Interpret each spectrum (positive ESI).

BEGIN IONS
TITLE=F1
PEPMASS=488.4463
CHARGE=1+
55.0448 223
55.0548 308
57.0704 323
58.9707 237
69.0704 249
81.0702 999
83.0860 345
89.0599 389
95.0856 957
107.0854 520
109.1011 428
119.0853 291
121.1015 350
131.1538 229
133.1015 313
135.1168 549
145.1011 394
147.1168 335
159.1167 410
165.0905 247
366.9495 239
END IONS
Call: Low-mass fragments fit 159.1167 C12H15+, 119.0853 C9H11+, 109.1011 C8H13+, 107.0854 C8H11+, 95.0856 C7H11+, 89.0599 C4H9O2+, 83.0860 C6H11+, 81.0702 C6H9+, 69.0704 C5H9+, 57.0704 C4H9+, 55.0548 C4H7+. Formula: undetermined. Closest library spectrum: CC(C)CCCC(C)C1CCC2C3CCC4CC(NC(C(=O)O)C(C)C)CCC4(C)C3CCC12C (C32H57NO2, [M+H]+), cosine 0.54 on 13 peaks; too weak to name it. RT 8.6 min.

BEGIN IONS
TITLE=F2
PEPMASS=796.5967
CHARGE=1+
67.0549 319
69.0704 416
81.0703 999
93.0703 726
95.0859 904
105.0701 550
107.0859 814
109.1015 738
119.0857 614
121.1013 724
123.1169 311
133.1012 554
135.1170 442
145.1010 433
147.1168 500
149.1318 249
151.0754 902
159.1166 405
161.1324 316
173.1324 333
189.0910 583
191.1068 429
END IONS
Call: Low-mass fragments fit 173.1324 C13H17+, 161.1324 C12H17+, 159.1166 C12H15+, 123.1169 C9H15+, 119.0857 C9H11+, 109.1015 C8H13+, 107.0859 C8H11+, 105.0701 C8H9+, 95.0859 C7H11+, 93.0703 C7H9+, 81.0703 C6H9+, 69.0704 C5H9+. Formula: undetermined. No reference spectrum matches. RT 8.8 min.

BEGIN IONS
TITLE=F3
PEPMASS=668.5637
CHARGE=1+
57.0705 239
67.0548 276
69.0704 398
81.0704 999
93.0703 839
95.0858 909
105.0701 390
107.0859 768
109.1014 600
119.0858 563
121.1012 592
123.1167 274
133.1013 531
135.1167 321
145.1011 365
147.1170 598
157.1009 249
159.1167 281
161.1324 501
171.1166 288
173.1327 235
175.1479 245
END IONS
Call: Low-mass fragments fit 173.1327 C13H17+, 171.1166 C13H15+, 161.1324 C12H17+, 159.1167 C12H15+, 157.1009 C12H13+, 123.1167 C9H15+, 119.0858 C9H11+, 109.1014 C8H13+, 107.0859 C8H11+, 105.0701 C8H9+, 95.0858 C7H11+, 93.0703 C7H9+, 81.0704 C6H9+, 69.0704 C5H9+, 67.0548 C5H7+. Formula: undetermined. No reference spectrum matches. RT 8.9 min.

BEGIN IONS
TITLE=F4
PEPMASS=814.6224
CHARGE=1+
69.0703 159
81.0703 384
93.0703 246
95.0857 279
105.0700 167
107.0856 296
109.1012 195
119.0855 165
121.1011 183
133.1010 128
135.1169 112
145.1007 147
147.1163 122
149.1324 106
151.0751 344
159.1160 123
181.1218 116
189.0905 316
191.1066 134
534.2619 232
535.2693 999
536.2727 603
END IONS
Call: Low-mass fragments fit 149.1324 C11H17+, 119.0855 C9H11+, 109.1012 C8H13+, 107.0856 C8H11+, 105.0700 C8H9+, 95.0857 C7H11+, 93.0703 C7H9+, 81.0703 C6H9+, 69.0703 C5H9+. Formula: undetermined. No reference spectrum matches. RT 8.9 min.

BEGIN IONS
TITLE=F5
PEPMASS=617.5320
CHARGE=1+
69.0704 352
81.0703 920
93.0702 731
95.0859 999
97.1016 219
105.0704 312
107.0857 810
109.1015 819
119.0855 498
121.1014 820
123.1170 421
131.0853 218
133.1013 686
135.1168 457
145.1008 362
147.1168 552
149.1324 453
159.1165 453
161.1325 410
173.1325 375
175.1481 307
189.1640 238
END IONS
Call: Low-mass fragments fit 173.1325 C13H17+, 161.1325 C12H17+, 149.1324 C11H17+, 131.0853 C10H11+, 123.1170 C9H15+, 119.0855 C9H11+, 109.1015 C8H13+, 107.0857 C8H11+, 105.0704 C8H9+, 97.1016 C7H13+, 95.0859 C7H11+, 93.0702 C7H9+, 81.0703 C6H9+, 69.0704 C5H9+. Formula: undetermined. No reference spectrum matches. RT 9.0 min.

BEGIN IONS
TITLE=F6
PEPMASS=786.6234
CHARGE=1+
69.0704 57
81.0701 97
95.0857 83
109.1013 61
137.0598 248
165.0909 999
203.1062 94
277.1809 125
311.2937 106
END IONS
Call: Low-mass fragments fit 109.1013 C8H13+, 95.0857 C7H11+, 81.0701 C6H9+, 69.0704 C5H9+. Formula: undetermined. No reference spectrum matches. RT 9.1 min.

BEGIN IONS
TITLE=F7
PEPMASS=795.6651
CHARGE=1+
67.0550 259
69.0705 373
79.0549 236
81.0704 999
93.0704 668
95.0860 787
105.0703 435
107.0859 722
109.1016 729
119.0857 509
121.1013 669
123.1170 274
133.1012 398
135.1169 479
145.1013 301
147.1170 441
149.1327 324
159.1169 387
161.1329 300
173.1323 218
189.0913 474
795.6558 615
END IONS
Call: Low-mass fragments fit 173.1323 C13H17+, 161.1329 C12H17+, 159.1169 C12H15+, 149.1327 C11H17+, 123.1170 C9H15+, 119.0857 C9H11+, 109.1016 C8H13+, 107.0859 C8H11+, 105.0703 C8H9+, 95.0860 C7H11+, 93.0704 C7H9+, 81.0704 C6H9+. Formula: undetermined. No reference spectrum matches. RT 9.2 min.

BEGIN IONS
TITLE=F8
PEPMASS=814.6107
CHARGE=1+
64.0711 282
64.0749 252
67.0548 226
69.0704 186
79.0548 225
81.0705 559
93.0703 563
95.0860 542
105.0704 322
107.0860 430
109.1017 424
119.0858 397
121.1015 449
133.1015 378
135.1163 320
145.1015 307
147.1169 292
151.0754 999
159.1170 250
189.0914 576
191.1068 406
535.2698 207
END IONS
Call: Low-mass fragments fit 159.1170 C12H15+, 119.0858 C9H11+, 109.1017 C8H13+, 107.0860 C8H11+, 105.0704 C8H9+, 95.0860 C7H11+, 93.0703 C7H9+, 81.0705 C6H9+, 69.0704 C5H9+, 67.0548 C5H7+. Formula: undetermined. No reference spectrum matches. RT 9.2 min.

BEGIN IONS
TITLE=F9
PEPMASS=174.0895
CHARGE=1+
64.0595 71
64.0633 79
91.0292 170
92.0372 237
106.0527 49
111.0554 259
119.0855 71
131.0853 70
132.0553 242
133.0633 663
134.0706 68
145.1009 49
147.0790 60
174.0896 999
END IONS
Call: Low-mass fragments fit 132.0553 C7H6N3+, 131.0853 C10H11+, 119.0855 C9H11+. Formula: undetermined. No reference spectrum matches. RT 9.5 min.

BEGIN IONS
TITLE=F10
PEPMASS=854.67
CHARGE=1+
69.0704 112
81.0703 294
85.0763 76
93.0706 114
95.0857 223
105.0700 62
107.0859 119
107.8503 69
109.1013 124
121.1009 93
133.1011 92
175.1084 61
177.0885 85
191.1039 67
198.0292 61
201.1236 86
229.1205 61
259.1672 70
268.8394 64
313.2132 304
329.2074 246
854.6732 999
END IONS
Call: Low-mass fragments fit 109.1013 C8H13+, 107.0859 C8H11+, 105.0700 C8H9+, 95.0857 C7H11+, 85.0763 C4H9N2+, 81.0703 C6H9+, 69.0704 C5H9+. Formula: undetermined. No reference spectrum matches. RT 9.7 min.

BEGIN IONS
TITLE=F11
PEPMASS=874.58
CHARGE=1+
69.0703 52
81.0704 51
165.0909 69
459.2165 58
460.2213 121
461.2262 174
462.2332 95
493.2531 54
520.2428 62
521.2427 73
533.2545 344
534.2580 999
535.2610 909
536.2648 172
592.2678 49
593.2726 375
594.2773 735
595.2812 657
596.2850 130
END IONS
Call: Low-mass fragments fit 81.0704 C6H9+, 69.0703 C5H9+. Formula: undetermined. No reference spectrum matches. RT 10.4 min.

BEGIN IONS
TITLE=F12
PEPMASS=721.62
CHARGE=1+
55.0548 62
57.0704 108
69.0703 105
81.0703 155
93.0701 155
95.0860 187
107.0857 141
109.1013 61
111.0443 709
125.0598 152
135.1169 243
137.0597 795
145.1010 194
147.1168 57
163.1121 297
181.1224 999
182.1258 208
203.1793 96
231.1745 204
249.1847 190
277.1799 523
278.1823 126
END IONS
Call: Low-mass fragments fit 163.1121 C11H15O+, 125.0598 C7H9O2+, 111.0443 C6H7O2+, 109.1013 C8H13+, 107.0857 C8H11+, 95.0860 C7H11+, 93.0701 C7H9+, 81.0703 C6H9+, 69.0703 C5H9+, 57.0704 C4H9+. Formula: undetermined. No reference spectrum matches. RT 10.8 min.

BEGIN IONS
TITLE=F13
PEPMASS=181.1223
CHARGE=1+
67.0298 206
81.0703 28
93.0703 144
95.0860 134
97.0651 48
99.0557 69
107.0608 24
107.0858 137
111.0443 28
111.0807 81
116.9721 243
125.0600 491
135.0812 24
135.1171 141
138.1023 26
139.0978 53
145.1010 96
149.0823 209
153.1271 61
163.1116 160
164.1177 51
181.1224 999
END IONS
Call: Low-mass fragments fit 163.1116 C11H15O+, 153.1271 C10H17O+, 138.1023 C7H12N3+, 125.0600 C7H9O2+, 111.0807 C7H11O+, 111.0443 C6H7O2+, 107.0858 C8H11+, 97.0651 C6H9O+, 95.0860 C7H11+, 93.0703 C7H9+, 81.0703 C6H9+. Formula: undetermined. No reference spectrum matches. RT 10.8 min.

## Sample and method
Sample origin: Euphorbiaceae
Instrument: Q-Exactive Plus
Preparation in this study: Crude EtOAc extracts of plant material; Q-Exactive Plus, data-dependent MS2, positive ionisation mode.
Extract: ethyl acetate
Material: plant crude extract
Setting: New Caledonia
Method: Q-Exactive Plus, ddMS2, positive mode
Title: New Caledonian Euphorbiaceae part1
Tags: euphorbiaceae, new-caledonia
